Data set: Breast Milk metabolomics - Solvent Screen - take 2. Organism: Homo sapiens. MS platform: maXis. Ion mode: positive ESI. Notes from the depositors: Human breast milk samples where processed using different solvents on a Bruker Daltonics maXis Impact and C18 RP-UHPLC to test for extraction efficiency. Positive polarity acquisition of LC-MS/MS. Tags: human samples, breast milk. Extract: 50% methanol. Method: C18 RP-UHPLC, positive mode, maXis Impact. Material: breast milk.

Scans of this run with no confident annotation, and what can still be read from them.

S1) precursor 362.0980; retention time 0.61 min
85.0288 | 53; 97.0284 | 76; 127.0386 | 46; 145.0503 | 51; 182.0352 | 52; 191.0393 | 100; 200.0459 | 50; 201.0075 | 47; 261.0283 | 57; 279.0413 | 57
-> Mass differences fit C6H10O5 to 200.0459, C6H12O6 to 182.0352. Small ions: 85.0288 C4H5O2+.

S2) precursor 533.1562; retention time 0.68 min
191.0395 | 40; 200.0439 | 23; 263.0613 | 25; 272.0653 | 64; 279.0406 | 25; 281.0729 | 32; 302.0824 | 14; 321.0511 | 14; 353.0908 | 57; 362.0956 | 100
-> Mass differences fit C6H12O6 to 353.0908.

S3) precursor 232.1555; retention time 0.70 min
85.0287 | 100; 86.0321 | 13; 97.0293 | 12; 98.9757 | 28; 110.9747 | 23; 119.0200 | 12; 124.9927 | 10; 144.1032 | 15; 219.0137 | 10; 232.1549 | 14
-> Ion formula probably C11H22NO4+.
Fragment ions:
  85.0287 C4H5O2+
  97.0293 C5H5O2+
  144.1032 C7H14NO2+ (loss of C4H8O2)
  232.1549 C11H22NO4+ (precursor)

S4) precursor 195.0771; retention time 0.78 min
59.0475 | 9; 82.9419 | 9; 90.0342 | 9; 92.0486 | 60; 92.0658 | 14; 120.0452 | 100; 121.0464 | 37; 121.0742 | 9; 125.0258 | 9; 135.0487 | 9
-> [M+H]+ of C9H10N2O3; best candidate, uncertain: 4-Aminohippuric acid, Nc1ccc(C(=O)NCC(=O)O)cc1.
Structure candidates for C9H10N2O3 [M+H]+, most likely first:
  4-Aminohippuric acid, Nc1ccc(C(=O)NCC(=O)O)cc1, p=56%
  4-pyridylacetylglycine, O=C(O)CNC(=O)Cc1ccncc1, p=3%
  none of these, p=41%
Fragment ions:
  59.0475 C3H7O+
  90.0342 C6H4N+
  92.0486 C6H6N+
  120.0452 C7H6NO+ (loss of C2H5NO2)
  121.0742 C7H9N2+ (loss of C2H2O3)

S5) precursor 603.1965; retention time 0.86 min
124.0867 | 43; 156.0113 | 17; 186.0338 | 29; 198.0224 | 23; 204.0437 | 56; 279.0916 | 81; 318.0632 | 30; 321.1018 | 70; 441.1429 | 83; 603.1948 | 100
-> [M+H]+ of C24H34N4O12S; a weak lead is Cc1cc(C)nc(NS(=O)(=O)c2ccc(NC3OC(CO)C(OC4OC(CO)C(O)C(O)C4O)C(O)C3O)cc2)n1 or something close to it. Likely class: Benzene and substituted derivatives.
Structure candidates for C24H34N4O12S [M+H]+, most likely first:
  Cc1cc(C)nc(NS(=O)(=O)c2ccc(NC3OC(CO)C(OC4OC(CO)C(O)C(O)C4O)C(O)C3O)cc2)n1, p=63%
  none of these, p=37%
Fragment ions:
  124.0867 C6H10N3+
  156.0113 C6H6NO2S+
  441.1429 C18H25N4O7S+
  603.1948 C24H35N4O12S+ (precursor)

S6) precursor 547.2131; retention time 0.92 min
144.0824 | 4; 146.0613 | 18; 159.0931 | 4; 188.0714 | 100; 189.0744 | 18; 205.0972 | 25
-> Ranked ion formulas (unconfirmed): C23H35N2O13+ 0.10.

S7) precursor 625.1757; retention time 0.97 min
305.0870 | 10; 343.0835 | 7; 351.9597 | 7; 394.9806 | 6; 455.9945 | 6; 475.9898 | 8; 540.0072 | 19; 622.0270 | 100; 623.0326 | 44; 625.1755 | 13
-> Ion formula C28H33O16+; adduct and structure open. Much of the strong signal is not assigned to this ion.

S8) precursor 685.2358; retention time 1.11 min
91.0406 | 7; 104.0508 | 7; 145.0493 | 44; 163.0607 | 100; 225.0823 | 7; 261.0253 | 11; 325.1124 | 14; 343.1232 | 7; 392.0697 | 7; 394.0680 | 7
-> Ion formula probably C24H45O22+.
Fragment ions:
  91.0406 C3H7O3+
  145.0493 C6H9O4+
  163.0607 C6H11O5+
  261.0253 C9H9O9+
  325.1124 C12H21O10+
  343.1232 C12H23O11+

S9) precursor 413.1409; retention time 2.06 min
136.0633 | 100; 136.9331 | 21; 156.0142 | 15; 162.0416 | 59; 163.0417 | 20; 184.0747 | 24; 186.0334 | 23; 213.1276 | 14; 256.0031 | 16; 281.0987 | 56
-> Likely N6-Threonylcarbamoyladenosine, CC(O)C(NC(=O)Nc1ncnc2c1ncn2C1OC(CO)C(O)C1O)C(=O)O (C15H20N6O8, [M+H]+).
Structure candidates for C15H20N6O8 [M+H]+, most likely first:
  N6-Threonylcarbamoyladenosine, CC(O)C(NC(=O)Nc1ncnc2c1ncn2C1OC(CO)C(O)C1O)C(=O)O, p=79%
  none of these, p=21%
Fragment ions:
  162.0416 C6H4N5O+
  184.0747 C12H10NO+
  281.0987 C10H13N6O4+ (*n1cnc2c(NC(=O)NC(C(=O)O)C(C)O)ncnc21)

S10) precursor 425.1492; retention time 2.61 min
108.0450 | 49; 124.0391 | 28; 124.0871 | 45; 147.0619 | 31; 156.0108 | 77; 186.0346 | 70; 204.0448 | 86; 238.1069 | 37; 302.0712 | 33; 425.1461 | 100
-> Ion formula probably C18H25N4O6S+.
Structure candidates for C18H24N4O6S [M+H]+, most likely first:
  Cc1cc(C)nc(NS(=O)(=O)c2ccc(NC3OC(C)C(O)C(O)C3O)cc2)n1 (in silico), p=15%
  none of these, p=85%
Fragment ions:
  108.0450 C6H6NO+
  124.0391 C6H6NO2+
  124.0871 C6H10N3+
  156.0108 C6H6NO2S+
  238.1069 C12H16NO4+
  302.0712 C12H16NO6S+
  425.1461 C18H25N4O6S+ (precursor)

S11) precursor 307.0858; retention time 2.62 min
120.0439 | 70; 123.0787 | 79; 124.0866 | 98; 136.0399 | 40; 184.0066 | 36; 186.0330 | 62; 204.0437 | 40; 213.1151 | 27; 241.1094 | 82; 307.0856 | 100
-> Likely Cc1cc(C)nc(NS(=O)(=O)c2ccc(NC=O)cc2)n1 (C13H14N4O3S, [M+H]+).
Structure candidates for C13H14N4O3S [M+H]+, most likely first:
  Cc1cc(C)nc(NS(=O)(=O)c2ccc(NC=O)cc2)n1, p=70%
  none of these, p=30%
Fragment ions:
  120.0439 C7H6NO+ (*c1ccc(NC=O)cc1)
  124.0866 C6H10N3+ (*Nc1nc(C)cc(C)n1)
  136.0399 C7H6NO2+
  184.0066 C7H6NO3S+ (*S(=O)(=O)c1ccc(NC=O)cc1)
  186.0330 C6H8N3O2S+ (*S(=O)(=O)Nc1nc(C)cc(C)n1)
  204.0437 C6H10N3O3S+
  213.1151 C12H13N4+ (loss of CH2O3S)
  241.1094 C13H13N4O+ (loss of H2O2S)
  307.0856 C13H15N4O3S+ (precursor)

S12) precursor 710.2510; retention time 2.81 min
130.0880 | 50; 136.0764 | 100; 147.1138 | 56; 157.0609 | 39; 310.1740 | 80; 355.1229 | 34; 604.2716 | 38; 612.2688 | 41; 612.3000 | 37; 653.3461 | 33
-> Mass differences fit H3PO4 to 612.2688. Small ions: 130.0880 C6H12NO2+.

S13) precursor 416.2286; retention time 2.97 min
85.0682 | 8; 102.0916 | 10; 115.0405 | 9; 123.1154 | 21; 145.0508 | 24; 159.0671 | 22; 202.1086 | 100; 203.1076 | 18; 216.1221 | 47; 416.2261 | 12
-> C20H34NO8+; most likely C20H33NO8 as [M+H]+. No structure assigned. This scan alone may not settle the call.
Structure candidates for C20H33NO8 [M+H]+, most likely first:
  COC(=O)CCC(=O)OCCN1C(C)(C)CC(OC(=O)CCC(=O)O)CC1(C)C (in silico), p=14%
  none of these, p=86%
Fragment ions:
  102.0916 C5H12NO+
  115.0405 C5H7O3+
  123.1154 C9H15+
  145.0508 C6H9O4+
  202.1086 C9H16NO4+
  203.1076 C13H15O2+
  216.1221 C10H18NO4+
  416.2261 C20H34NO8+ (precursor)

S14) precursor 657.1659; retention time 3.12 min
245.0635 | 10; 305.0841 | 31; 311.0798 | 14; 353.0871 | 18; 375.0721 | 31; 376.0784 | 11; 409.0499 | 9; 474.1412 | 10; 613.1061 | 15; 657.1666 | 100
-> [M+Na]+ of C24H34N4O14S; a weak lead is COc1cc(NS(=O)(=O)c2ccc(NC3OC(CO)C(OC4OC(CO)C(O)C(O)C4O)C(O)C3O)cc2)nc(OC)n1 or something close to it. Another ion of the same compound would help confirm this.
Fragment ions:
  613.1061 C21H26N4NaO14S+ (loss of C3H8)
  657.1666 C24H34N4NaO14S+ (precursor)

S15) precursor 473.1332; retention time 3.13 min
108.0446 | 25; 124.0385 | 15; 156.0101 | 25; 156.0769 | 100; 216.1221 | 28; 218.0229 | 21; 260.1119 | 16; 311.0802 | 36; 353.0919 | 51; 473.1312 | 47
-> C18H25N4O9S+; most likely C18H24N4O9S as [M+H]+. No structure assigned. This scan alone may not settle the call.
Structure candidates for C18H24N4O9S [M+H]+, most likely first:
  COc1cc(NS(=O)(=O)c2ccc(NC3OC(CO)C(O)C(O)C3O)cc2)nc(OC)n1 (in silico), p=16%
  none of these, p=84%
Fragment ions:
  108.0446 C6H6NO+
  124.0385 C6H6NO2+
  156.0101 C6H6NO2S+
  156.0769 C6H10N3O2+
  216.1221 C10H18NO4+
  311.0802 C12H15N4O4S+
  473.1312 C18H25N4O9S+ (precursor)

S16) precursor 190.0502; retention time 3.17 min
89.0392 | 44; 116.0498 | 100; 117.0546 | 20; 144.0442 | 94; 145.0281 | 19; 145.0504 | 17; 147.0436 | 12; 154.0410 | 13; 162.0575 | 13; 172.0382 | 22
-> [M+H]+ of C10H7NO3; best candidate, uncertain: alpha-cyano-4-hydroxycinnamic acid, N#CC(=Cc1ccc(O)cc1)C(=O)O.
Structure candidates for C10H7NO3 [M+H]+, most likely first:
  alpha-cyano-4-hydroxycinnamic acid, N#CC(=Cc1ccc(O)cc1)C(=O)O, p=55%
  3-(4-hydroxyphenyl)-2-isocyanoprop-2-enoic acid, [C-]#[N+]C(=Cc1ccc(O)cc1)C(=O)O, p=10%
  2-cyano-5-(furan-3-yl)penta-2,4-dienoic acid, N#CC(=CC=Cc1ccoc1)C(=O)O, p=7%
  2-cyano-3-(3-hydroxyphenyl)-2-propenoic acid, N#CC(=Cc1cccc(O)c1)C(=O)O, p=4%
  3-(2-cyanoethenyl)-4-hydroxybenzoic acid, N#CC=Cc1cc(C(=O)O)ccc1O, p=3%
  none of these, p=21%
Fragment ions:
  89.0392 C7H5+
  116.0498 C8H6N+ (loss of C2H2O3)
  144.0442 C9H6NO+ (loss of CH2O2)
  145.0281 C9H5O2+ (loss of CH3NO)
  147.0436 C9H7O2+ (loss of HNCO)
  172.0382 C10H6NO2+ (loss of H2O)

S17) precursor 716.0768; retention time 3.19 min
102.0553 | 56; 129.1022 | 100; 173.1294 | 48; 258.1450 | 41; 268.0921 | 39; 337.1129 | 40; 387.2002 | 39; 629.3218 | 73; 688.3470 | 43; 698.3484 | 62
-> Small ions: 102.0553 C4H8NO2+.

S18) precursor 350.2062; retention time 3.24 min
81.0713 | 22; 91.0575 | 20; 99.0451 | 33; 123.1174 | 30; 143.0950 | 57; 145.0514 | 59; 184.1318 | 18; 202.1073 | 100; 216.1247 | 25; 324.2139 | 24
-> Small ions: 123.1174 C9H15+, 81.0713 C6H9+.

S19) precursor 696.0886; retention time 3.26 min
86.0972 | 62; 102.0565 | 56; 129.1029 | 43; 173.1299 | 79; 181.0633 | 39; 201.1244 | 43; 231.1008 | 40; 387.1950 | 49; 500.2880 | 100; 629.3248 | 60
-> Small ions: 102.0565 C4H8NO2+, 86.0972 C5H12N+. Possible markers: 86.0972 (leucine or isoleucine immonium).

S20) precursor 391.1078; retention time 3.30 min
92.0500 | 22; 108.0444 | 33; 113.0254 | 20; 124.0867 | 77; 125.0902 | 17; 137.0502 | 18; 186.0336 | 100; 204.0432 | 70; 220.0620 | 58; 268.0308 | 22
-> C17H19N4O5S+; most likely C17H18N4O5S as [M+H]+. No structure assigned. Likely class: Benzene and substituted derivatives.
Fragment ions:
  92.0500 C6H6N+
  108.0444 C6H6NO+
  124.0867 C6H10N3+

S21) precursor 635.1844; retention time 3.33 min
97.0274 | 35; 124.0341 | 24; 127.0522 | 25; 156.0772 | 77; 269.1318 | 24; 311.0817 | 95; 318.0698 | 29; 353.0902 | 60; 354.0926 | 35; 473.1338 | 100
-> Mass differences fit C6H10O5 to 473.1338, C12H20O10 to 311.0817.

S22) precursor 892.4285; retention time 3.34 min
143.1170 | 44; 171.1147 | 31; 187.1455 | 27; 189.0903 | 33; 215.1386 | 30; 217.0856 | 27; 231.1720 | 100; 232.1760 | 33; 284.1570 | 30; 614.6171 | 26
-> Not annotated.

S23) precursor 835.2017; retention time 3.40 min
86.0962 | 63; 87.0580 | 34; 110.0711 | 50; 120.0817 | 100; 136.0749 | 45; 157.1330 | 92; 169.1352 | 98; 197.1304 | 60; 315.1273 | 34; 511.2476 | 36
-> Small ions: 169.1352 C9H17N2O+, 86.0962 C5H12N+. Possible markers: 86.0962 (leucine or isoleucine immonium).

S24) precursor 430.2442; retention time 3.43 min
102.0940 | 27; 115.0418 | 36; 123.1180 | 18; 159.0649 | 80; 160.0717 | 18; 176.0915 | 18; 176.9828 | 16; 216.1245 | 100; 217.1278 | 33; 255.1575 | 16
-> Small ions: 123.1180 C9H15+.

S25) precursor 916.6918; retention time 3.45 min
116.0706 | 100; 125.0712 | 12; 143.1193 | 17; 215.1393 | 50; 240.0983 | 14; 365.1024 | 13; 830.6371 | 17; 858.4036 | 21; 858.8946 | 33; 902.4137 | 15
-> Small ions: 143.1193 C7H15N2O+, 116.0706 C5H10NO2+.

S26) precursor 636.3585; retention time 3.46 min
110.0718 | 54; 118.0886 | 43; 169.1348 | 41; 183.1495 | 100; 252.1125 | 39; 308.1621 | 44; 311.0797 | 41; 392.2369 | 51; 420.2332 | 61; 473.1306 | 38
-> No confident match or formula.

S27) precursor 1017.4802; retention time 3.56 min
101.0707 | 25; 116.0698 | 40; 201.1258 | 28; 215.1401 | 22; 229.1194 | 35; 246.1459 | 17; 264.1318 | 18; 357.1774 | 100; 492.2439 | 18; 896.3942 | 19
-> Small ions: 116.0698 C5H10NO2+, 101.0707 C4H9N2O+.

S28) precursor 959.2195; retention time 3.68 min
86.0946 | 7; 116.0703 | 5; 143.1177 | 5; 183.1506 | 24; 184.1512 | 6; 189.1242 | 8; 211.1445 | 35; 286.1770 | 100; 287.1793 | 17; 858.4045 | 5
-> Small ions: 116.0703 C5H10NO2+, 86.0946 C5H12N+.

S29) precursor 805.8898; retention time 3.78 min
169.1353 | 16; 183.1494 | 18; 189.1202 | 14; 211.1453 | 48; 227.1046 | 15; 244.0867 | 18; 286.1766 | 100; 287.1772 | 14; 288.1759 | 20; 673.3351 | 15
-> Small ions: 169.1353 C9H17N2O+.

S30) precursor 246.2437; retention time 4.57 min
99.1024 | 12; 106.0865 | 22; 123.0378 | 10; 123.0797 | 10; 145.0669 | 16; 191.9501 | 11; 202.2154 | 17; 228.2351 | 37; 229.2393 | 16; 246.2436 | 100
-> Ion formula probably C14H32NO2+.

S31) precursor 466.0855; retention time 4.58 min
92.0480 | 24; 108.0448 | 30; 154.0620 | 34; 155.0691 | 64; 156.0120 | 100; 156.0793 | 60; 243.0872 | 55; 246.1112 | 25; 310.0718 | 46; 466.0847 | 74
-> Ion formula probably C18H20N5O6S2+.
Structure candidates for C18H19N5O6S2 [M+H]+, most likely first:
  COc1cc(NS(=O)(=O)c2ccc(NS(=O)(=O)c3ccc(N)cc3)cc2)nc(OC)n1, p=22%
  COc1ncnc(NS(=O)(=O)c2ccc(NS(=O)(=O)c3ccc(N)cc3)cc2)c1OC, p=8%
  none of these, p=70%
Fragment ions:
  92.0480 C6H6N+
  108.0448 C6H6NO+
  154.0620 C6H8N3O2+
  155.0691 C8H11O3+
  156.0120 C6H6NO2S+
  156.0793 C11H10N+
  466.0847 C18H20N5O6S2+ (precursor)

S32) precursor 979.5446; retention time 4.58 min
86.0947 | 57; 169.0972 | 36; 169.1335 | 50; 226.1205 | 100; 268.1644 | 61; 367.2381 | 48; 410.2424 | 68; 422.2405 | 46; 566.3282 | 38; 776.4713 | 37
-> Mass differences fit C8H13NO5 to 776.4713. Small ions: 86.0947 C5H12N+. Possible markers: 86.0947 (leucine or isoleucine immonium).

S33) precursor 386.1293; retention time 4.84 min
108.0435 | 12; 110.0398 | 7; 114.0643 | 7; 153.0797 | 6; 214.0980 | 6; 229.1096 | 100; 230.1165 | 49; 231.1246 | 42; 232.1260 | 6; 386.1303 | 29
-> C18H20N5O3S+; most likely C18H19N5O3S as [M+H]+. No structure assigned.
Structure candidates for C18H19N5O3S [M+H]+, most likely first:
  COc1ccc(C)c(Nc2nccnc2NS(=O)(=O)c2cccc(N)c2)c1, p=32%
  Nc1ccc(S(=O)(=O)Nc2nc3ccccc3nc2N2CCOCC2)cc1, p=6%
  none of these, p=62%
Fragment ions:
  108.0435 C6H6NO+
  114.0643 C4H8N3O+
  230.1165 C14H16NO2+
  231.1246 C12H15N4O+
  386.1303 C18H20N5O3S+ (precursor)

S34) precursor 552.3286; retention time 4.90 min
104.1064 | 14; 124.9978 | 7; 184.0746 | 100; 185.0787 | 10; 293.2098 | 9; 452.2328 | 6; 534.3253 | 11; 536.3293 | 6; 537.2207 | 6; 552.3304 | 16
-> Ion formula probably C26H51NO9P+. This scan alone may not settle the call.
Fragment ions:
  104.1064 C5H14NO+
  293.2098 C18H29O3+
  552.3304 C26H51NO9P+ (precursor)
